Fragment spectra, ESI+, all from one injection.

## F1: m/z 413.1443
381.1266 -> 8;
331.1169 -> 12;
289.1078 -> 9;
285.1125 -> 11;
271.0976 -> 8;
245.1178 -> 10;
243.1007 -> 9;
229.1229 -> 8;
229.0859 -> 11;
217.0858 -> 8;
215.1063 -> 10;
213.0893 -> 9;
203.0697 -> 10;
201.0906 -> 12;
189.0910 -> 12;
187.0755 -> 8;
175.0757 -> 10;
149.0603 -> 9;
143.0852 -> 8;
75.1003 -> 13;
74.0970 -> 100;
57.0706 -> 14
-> C19H25O10+; most likely C19H24O10 as [M+H]+. No structure assigned. Much of the strong signal is not assigned to this ion. It comes off at 202 s.

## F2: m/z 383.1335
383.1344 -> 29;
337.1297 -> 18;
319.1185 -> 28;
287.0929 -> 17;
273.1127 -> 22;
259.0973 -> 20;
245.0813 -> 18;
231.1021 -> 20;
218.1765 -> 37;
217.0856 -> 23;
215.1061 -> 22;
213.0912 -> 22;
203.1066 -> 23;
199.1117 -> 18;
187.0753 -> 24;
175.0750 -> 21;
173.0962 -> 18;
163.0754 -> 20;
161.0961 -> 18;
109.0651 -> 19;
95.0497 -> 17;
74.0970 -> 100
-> C18H23O9+; most likely C18H22O9 as [M+H]+. No structure assigned. It comes off at 203 s.
Peak assignments: 95.0497 = C6H7O+; 109.0651 = C7H9O+; 161.0961 = C11H13O+; 163.0754 = C10H11O2+; 173.0962 = C12H13O+; 175.0750 = C11H11O2+; 187.0753 = C12H11O2+ (loss of C6H12O7); 199.1117 = C14H15O+ (loss of C4H8O8); 203.1066 = C13H15O2+ (loss of C5H8O7); 213.0912 = C14H13O2+ (loss of C4H10O7); 217.0856 = C13H13O3+ (loss of C5H10O6); 231.1021 = C14H15O3+ (loss of C4H8O6); 245.0813 = C14H13O4+ (loss of C4H10O5); 259.0973 = C15H15O4+ (loss of C3H8O5); 273.1127 = C16H17O4+ (loss of C2H6O5); 287.0929 = C16H15O5+ (loss of C2H8O4); 319.1185 = C17H19O6+ (loss of CH2O2 + H2O); 337.1297 = C17H21O7+ (loss of CH2O2); 383.1344 = C18H23O9+ precursor

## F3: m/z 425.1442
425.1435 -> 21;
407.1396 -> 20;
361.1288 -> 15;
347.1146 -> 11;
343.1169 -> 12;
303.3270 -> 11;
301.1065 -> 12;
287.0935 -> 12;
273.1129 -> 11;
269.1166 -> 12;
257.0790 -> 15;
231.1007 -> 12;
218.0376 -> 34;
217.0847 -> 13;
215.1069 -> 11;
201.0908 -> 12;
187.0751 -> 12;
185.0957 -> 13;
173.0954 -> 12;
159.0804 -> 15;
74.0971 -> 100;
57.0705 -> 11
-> Tentative composition C20H25O10+. This scan alone may not settle the call. It comes off at 203 s.

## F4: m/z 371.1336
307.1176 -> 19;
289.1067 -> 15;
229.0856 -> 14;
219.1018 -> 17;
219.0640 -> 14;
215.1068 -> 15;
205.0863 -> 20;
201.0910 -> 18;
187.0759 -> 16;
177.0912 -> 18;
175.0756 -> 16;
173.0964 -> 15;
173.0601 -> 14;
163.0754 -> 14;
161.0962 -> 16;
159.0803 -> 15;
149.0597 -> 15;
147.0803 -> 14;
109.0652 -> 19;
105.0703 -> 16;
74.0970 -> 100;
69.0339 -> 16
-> C17H23O9+; most likely C17H22O9 as [M+H]+. No structure assigned. It comes off at 203 s.
Peak assignments: 69.0339 = C4H5O+; 105.0703 = C8H9+; 109.0652 = C7H9O+; 147.0803 = C10H11O+; 149.0597 = C9H9O2+; 159.0803 = C11H11O+; 161.0962 = C11H13O+; 163.0754 = C10H11O2+; 173.0601 = C11H9O2+ (loss of C6H14O7); 173.0964 = C12H13O+ (loss of C5H10O8); 175.0756 = C11H11O2+ (loss of C6H12O7); 177.0912 = C11H13O2+ (loss of C6H10O7); 187.0759 = C12H11O2+ (loss of C5H12O7); 201.0910 = C13H13O2+ (loss of C4H10O7); 205.0863 = C12H13O3+ (loss of C5H10O6); 215.1068 = C14H15O2+ (loss of C3H8O7); 219.1018 = C13H15O3+ (loss of C4H8O6); 229.0856 = C14H13O3+ (loss of C3H10O6); 307.1176 = C16H19O6+ (loss of CH2O2 + H2O)

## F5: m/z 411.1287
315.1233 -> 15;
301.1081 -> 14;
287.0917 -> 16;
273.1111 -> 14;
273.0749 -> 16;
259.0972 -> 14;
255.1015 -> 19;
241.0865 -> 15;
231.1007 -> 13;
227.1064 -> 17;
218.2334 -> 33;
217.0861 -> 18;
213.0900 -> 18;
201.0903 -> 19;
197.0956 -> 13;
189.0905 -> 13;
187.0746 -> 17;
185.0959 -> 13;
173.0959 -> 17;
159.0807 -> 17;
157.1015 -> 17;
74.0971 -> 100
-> C19H23O10+; most likely C19H22O10 as [M+H]+. No structure assigned. It comes off at 208 s.
Peak assignments: 157.1015 = C12H13+; 159.0807 = C11H11O+; 173.0959 = C12H13O+; 185.0959 = C13H13O+; 189.0905 = C12H13O2+; 217.0861 = C13H13O3+ (loss of C6H10O7); 227.1064 = C15H15O2+ (loss of C4H8O8); 241.0865 = C15H13O3+ (loss of C4H10O7); 255.1015 = C16H15O3+ (loss of C3H8O7); 259.0972 = C15H15O4+ (loss of C4H8O6); 287.0917 = C16H15O5+ (loss of C3H8O5); 301.1081 = C17H17O5+ (loss of C2H6O5); 315.1233 = C18H19O5+ (loss of CH4O5)

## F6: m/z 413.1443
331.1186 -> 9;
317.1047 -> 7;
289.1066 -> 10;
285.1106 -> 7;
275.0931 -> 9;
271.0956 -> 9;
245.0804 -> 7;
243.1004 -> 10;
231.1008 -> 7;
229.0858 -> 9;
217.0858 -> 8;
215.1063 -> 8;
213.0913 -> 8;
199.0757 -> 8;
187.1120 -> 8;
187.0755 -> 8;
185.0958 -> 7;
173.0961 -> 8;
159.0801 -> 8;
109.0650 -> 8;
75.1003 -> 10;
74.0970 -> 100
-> C19H25O10+; most likely C19H24O10 as [M+H]+. No structure assigned. Much of the strong signal is not assigned to this ion. It comes off at 208 s.

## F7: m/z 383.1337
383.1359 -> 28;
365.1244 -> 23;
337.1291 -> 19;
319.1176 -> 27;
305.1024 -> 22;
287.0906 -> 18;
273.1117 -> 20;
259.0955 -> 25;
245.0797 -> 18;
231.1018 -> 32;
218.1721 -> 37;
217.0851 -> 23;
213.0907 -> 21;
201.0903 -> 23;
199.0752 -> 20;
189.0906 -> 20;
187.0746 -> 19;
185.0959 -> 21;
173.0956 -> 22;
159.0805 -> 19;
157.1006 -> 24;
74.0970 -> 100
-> C18H23O9+; most likely C18H22O9 as [M+H]+. No structure assigned. It comes off at 208 s.

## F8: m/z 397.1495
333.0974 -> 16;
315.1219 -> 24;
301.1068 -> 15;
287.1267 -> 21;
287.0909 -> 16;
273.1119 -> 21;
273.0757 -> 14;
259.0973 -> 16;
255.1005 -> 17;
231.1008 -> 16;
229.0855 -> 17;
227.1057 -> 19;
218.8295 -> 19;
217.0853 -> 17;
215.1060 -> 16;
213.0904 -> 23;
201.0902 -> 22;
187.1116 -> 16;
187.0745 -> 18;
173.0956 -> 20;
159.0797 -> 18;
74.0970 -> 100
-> Composition C19H25O9+; not identified further. This scan alone may not settle the call. It comes off at 210 s.

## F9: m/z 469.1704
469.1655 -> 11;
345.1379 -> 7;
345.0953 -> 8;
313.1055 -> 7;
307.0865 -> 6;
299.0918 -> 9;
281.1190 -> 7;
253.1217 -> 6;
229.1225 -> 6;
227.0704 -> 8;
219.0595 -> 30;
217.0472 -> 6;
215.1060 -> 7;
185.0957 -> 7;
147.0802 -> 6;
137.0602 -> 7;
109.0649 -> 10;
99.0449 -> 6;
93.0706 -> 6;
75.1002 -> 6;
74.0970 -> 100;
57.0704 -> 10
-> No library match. No formula scored well. Small ions: 137.0602 C8H9O2+, 109.0649 C7H9O+, 93.0706 C7H9+, 74.0970 C4H12N+, 57.0704 C4H9+. It comes off at 211 s.

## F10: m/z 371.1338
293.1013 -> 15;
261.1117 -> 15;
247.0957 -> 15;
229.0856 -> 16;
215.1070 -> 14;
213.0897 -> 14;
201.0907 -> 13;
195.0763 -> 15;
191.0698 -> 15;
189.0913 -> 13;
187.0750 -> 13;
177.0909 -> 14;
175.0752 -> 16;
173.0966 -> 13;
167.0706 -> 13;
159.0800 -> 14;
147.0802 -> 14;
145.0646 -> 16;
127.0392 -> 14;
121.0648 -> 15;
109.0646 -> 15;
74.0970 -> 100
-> Tentative composition C17H23O9+. It comes off at 211 s.
Peak assignments: 109.0646 = C7H9O+; 121.0648 = C8H9O+; 127.0392 = C6H7O3+; 145.0646 = C10H9O+; 147.0802 = C10H11O+; 159.0800 = C11H11O+; 167.0706 = C9H11O3+; 173.0966 = C12H13O+ (loss of C5H10O8); 175.0752 = C11H11O2+ (loss of C6H12O7); 177.0909 = C11H13O2+ (loss of C6H10O7); 187.0750 = C12H11O2+ (loss of C5H12O7); 189.0913 = C12H13O2+ (loss of C5H10O7); 191.0698 = C11H11O3+ (loss of C6H12O6); 201.0907 = C13H13O2+ (loss of C4H10O7); 215.1070 = C14H15O2+ (loss of C3H8O7); 229.0856 = C14H13O3+ (loss of C3H10O6)

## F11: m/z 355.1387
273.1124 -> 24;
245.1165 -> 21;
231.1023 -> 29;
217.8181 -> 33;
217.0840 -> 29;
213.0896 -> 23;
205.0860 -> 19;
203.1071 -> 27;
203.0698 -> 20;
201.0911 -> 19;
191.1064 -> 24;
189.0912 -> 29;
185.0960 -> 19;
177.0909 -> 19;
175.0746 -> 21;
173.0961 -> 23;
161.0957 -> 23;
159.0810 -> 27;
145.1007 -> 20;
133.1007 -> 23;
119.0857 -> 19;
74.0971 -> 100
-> C17H23O8+; most likely C17H22O8 as [M+H]+. No structure assigned. It comes off at 212 s.
Peak assignments: 119.0857 = C9H11+; 133.1007 = C10H13+; 145.1007 = C11H13+; 159.0810 = C11H11O+ (loss of C6H12O7); 161.0957 = C11H13O+ (loss of C6H10O7); 173.0961 = C12H13O+ (loss of C5H10O7); 177.0909 = C11H13O2+ (loss of C6H10O6); 185.0960 = C13H13O+ (loss of C4H10O7); 189.0912 = C12H13O2+ (loss of C5H10O6); 191.1064 = C12H15O2+ (loss of C5H8O6); 201.0911 = C13H13O2+ (loss of C4H10O6); 203.0698 = C12H11O3+ (loss of C5H12O5); 203.1071 = C13H15O2+ (loss of C4H8O6); 205.0860 = C12H13O3+ (loss of C5H10O5); 231.1023 = C14H15O3+ (loss of C3H8O5); 273.1124 = C16H17O4+ (loss of CH6O4)

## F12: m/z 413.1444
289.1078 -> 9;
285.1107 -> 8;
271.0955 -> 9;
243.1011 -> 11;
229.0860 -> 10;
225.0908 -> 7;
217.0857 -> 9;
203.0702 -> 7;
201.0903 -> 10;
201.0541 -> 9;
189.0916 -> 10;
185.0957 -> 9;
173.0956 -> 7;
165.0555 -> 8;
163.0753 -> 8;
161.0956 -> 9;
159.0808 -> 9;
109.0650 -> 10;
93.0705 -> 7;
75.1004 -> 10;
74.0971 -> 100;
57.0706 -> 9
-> C19H25O10+; most likely C19H24O10 as [M+H]+. No structure assigned. Much of the strong signal is not assigned to this ion. It comes off at 214 s.

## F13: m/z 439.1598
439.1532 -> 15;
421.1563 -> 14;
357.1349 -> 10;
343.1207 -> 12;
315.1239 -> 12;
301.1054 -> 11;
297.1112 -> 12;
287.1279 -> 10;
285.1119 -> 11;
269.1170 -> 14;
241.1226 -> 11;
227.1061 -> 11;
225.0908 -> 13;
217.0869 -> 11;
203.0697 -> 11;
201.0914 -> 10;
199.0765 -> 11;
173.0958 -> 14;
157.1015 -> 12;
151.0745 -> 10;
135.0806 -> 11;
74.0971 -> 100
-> Tentative composition C21H27O10+. It comes off at 214 s.

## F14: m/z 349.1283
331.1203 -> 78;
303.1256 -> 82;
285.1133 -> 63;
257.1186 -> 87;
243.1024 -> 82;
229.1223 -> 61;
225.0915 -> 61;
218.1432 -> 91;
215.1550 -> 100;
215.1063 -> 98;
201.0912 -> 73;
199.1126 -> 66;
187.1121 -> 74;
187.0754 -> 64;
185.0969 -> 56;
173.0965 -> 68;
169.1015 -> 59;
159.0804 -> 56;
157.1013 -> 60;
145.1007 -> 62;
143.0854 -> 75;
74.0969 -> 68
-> C18H21O7+; most likely C18H20O7 as [M+H]+. No structure assigned. It comes off at 216 s.
Peak assignments: 143.0854 = C11H11+; 145.1007 = C11H13+; 157.1013 = C12H13+ (loss of C6H8O7); 159.0804 = C11H11O+ (loss of C7H10O6); 169.1015 = C13H13+ (loss of C5H8O7); 173.0965 = C12H13O+ (loss of C6H8O6); 185.0969 = C13H13O+ (loss of C5H8O6); 187.0754 = C12H11O2+ (loss of C6H10O5); 187.1121 = C13H15O+ (loss of C5H6O6); 199.1126 = C14H15O+ (loss of C4H6O6); 201.0912 = C13H13O2+ (loss of C5H8O5); 215.1063 = C14H15O2+ (loss of C4H6O5); 225.0915 = C15H13O2+ (loss of C3H8O5); 229.1223 = C15H17O2+ (loss of C3H4O5); 243.1024 = C15H15O3+ (loss of C3H6O4); 257.1186 = C16H17O3+ (loss of C2H4O4); 285.1133 = C17H17O4+ (loss of CH2O2 + H2O)

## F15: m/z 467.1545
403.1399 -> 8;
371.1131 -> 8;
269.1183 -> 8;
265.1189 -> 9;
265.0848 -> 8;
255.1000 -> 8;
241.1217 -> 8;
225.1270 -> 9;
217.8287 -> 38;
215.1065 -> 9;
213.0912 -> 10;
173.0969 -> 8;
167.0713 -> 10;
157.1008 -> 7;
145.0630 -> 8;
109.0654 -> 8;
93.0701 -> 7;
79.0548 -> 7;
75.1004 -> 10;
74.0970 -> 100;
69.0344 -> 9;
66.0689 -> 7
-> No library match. No formula scored well. Small ions: 109.0654 C7H9O+, 93.0701 C7H9+, 79.0548 C6H7+, 74.0970 C4H12N+. It comes off at 218 s.

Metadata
Source given for the study: environmental samples
Instrument: Q Exactive
Method: LC-MS/MS positive mode, Q Exactive
Study: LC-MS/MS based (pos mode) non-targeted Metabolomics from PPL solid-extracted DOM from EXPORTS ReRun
Tags: dom, EXPORTS, Marine Metabolomics
Repository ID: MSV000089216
